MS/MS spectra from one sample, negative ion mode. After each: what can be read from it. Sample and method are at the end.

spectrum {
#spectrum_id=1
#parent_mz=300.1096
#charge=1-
88.040; I=0.03
92.050; I=0.12 (C6H6N-)
96.953; I=0.02
96.960; I=0.08
114.056; I=0.03
123.033; I=0.06
124.008; I=0.02
136.039; I=0.11 (C7H6NO2-)
138.055; I=1.00 (C7H8NO2-)
148.041; I=0.07
163.063; I=0.03
165.066; I=0.02
184.053; I=0.02
187.942; I=0.03
217.093; I=0.20
232.024; I=0.03
300.111; I=0.35
}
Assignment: C13H18NO7-; most likely C13H19NO7 as [M-H]-. No structure assigned. A better scan would help confirm this. tR 308 s. Energy setting: 40.
Chance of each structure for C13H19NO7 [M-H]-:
CCC1=C(C)C(=O)N(C2OC(CO)C(O)C(O)C2O)C1=O: 26%
not listed: 74%

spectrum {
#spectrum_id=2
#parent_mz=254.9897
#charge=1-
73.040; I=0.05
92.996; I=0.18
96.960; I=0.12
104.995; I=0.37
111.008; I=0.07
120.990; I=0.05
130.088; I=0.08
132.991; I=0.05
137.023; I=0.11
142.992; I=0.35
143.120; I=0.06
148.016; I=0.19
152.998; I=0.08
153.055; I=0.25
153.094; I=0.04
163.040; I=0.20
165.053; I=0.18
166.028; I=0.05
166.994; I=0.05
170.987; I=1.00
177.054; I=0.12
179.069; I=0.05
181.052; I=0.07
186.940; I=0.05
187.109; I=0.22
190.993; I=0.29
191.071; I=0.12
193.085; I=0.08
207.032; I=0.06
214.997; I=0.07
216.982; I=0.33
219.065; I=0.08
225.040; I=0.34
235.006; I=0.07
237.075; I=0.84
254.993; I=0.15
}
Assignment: Tentative composition C6H2F7O3-. The spectrum may be mixed. tR 308 s. Energy setting: 40.

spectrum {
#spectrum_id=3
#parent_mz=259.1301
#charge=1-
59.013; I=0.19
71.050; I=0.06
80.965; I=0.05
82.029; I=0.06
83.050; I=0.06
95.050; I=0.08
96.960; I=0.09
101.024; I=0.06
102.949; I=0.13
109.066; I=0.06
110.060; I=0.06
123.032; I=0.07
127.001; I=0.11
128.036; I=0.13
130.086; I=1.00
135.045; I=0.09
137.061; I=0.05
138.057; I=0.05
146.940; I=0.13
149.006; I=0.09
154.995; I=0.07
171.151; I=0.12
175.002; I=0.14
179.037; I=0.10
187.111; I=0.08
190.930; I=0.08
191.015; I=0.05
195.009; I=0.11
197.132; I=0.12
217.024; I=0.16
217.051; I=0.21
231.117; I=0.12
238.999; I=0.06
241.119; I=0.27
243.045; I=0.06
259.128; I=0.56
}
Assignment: C11H19N2O5-; most likely C11H20N2O5 as [M-H]-. No structure assigned. The spectrum may be mixed. tR 308 s. Energy setting: 40.

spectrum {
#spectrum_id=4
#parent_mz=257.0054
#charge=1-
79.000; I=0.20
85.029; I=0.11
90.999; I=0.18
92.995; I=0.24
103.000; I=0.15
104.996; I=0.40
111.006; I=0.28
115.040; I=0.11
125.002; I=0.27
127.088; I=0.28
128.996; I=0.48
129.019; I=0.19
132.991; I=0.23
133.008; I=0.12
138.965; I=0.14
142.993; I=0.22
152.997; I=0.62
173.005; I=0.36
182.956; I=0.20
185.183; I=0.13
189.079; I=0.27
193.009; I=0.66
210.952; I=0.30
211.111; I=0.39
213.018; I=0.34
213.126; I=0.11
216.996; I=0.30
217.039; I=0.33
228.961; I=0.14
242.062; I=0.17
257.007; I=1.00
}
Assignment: Unassigned. The spectrum may be mixed. tR 308 s. Energy setting: 40.

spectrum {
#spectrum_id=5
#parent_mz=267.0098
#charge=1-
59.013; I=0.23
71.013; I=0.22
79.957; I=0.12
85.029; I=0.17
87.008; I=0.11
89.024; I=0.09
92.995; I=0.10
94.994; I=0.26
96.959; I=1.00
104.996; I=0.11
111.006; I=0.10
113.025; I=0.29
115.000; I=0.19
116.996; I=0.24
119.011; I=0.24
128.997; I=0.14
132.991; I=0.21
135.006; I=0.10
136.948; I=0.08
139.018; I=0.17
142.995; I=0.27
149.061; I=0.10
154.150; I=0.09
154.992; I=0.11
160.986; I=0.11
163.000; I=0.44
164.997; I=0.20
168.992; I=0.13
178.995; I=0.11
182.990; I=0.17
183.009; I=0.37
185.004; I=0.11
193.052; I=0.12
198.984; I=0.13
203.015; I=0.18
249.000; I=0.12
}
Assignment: No confident match or formula. The spectrum may be mixed. tR 308 s. Energy setting: 40.

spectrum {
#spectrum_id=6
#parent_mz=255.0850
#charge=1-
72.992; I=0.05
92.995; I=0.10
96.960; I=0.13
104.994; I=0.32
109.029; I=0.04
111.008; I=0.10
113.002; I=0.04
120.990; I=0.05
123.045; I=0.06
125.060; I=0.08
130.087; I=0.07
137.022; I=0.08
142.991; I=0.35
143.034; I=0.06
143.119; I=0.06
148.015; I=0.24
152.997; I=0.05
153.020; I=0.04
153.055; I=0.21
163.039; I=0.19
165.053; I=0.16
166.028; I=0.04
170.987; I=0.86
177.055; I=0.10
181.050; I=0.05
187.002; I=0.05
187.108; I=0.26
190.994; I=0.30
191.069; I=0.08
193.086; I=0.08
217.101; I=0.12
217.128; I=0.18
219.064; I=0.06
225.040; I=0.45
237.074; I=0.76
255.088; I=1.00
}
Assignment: Unknown. The spectrum may be mixed. tR 308 s. Energy setting: 40.

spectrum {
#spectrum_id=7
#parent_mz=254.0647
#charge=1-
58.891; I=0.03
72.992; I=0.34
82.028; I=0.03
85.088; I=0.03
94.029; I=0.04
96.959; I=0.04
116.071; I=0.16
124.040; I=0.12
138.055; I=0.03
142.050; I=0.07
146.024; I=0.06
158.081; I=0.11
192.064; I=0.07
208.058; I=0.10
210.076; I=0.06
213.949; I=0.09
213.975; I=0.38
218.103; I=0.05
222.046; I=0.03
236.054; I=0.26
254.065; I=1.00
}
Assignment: Mass differences fit CH2O2 to 208.058. tR 308 s. Energy setting: 40.

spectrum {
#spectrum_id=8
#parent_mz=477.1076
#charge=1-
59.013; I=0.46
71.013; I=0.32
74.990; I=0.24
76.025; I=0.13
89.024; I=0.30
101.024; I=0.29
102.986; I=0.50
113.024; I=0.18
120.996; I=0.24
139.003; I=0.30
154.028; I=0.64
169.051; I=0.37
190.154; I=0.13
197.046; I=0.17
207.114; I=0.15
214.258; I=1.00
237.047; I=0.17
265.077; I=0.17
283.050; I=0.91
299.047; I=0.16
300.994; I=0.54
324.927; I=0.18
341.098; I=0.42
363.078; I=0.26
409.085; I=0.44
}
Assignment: No confident match or formula. The spectrum may be mixed. tR 308 s. Energy setting: 40.

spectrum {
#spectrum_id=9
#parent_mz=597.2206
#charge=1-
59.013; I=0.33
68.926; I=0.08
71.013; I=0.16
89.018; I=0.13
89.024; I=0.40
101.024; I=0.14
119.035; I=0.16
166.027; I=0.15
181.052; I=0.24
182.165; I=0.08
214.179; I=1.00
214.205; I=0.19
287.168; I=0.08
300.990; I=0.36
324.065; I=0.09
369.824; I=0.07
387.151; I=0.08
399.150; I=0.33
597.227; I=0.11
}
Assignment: Ion formula C28H37O14-; adduct and structure open. A better scan would help confirm this. tR 309 s. Energy setting: 40.

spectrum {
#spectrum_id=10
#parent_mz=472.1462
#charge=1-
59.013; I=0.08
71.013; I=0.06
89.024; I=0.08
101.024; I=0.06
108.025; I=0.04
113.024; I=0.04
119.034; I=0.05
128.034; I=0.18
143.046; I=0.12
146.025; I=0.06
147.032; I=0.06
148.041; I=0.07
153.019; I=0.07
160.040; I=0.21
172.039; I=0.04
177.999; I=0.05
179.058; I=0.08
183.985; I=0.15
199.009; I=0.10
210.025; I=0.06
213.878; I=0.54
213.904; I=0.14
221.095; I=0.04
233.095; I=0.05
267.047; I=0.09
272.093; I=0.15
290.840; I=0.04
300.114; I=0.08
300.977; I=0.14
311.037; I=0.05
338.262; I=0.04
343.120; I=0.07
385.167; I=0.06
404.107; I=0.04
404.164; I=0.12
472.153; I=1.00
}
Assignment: No annotation. The spectrum may be mixed. tR 309 s. Energy setting: 40.

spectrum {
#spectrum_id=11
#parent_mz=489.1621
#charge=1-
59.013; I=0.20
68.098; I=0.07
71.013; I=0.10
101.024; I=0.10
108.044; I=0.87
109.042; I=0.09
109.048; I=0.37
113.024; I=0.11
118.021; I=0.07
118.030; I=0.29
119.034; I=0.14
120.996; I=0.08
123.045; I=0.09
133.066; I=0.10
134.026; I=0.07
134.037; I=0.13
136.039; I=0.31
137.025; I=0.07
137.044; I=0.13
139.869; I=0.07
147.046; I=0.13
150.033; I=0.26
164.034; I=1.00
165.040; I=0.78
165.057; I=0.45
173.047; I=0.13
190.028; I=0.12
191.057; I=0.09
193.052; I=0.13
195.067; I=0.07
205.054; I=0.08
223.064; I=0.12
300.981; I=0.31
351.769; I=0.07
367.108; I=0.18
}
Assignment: Ion formula C21H29O13-; adduct and structure open. A better scan would help confirm this. The spectrum may be mixed. tR 309 s. Energy setting: 40.

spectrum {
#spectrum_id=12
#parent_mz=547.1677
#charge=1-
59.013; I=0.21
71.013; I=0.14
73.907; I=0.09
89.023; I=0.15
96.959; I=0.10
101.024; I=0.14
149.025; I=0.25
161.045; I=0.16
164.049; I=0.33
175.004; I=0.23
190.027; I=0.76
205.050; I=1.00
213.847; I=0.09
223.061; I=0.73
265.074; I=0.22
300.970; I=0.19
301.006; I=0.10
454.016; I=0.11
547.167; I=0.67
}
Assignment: Mass differences fit C12H20O10 to 223.061. tR 309 s. Energy setting: 40.

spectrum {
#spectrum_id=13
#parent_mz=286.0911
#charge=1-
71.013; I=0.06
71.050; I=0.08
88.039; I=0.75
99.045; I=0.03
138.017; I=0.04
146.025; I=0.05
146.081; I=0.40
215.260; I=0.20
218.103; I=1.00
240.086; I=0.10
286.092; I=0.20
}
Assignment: Ion formula C10H17NNaO7-; adduct and structure open. Another ion of the same compound would help confirm this. tR 309 s. Energy setting: 40.

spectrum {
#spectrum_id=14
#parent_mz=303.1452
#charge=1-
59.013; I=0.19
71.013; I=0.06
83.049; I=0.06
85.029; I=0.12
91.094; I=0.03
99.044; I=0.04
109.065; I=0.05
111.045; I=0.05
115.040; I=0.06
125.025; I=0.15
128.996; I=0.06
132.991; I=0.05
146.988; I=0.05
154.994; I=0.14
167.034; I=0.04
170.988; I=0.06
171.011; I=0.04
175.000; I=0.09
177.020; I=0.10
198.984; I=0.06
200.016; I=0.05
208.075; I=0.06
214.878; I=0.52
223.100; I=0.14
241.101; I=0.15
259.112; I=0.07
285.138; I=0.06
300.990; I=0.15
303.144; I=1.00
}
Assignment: Tentative composition C15H19N4O3-. A better scan would help confirm this. The spectrum may be mixed. tR 310 s. Energy setting: 40.

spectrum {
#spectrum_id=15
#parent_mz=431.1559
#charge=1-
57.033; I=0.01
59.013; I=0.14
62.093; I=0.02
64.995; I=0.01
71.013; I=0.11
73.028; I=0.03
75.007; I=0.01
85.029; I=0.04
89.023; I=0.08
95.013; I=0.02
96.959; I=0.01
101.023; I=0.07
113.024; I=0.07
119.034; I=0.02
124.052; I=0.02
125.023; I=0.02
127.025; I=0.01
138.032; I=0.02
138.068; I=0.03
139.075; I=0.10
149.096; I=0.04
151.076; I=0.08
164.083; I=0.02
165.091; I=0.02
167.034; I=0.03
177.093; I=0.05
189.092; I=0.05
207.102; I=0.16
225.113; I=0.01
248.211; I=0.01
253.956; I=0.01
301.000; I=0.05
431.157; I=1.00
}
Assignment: No annotation. tR 310 s. Energy setting: 40.

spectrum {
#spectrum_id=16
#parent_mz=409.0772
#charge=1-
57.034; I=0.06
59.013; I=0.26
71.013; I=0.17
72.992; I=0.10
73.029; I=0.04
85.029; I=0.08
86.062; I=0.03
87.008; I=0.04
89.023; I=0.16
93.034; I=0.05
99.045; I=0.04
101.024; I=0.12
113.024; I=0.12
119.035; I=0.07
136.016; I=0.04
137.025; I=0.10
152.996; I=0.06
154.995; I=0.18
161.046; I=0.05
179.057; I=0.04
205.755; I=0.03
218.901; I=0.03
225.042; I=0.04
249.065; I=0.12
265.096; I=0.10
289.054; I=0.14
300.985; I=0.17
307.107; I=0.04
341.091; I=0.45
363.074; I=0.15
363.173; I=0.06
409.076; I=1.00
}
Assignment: No annotation. tR 311 s. Energy setting: 40.

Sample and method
Species: Triticum aestivum
MS platform: Thermo Q Exactive HF-X Orbitrap
Run details: material: grain; method: negative polarity, C18; extract: 80% methanol; strain: Zhoumai 22; chromatography: Reversed phase; Thermo Hypersil GOLD C18 (100 x 2.1mm, 1.9um); sample source: wheat grains
Data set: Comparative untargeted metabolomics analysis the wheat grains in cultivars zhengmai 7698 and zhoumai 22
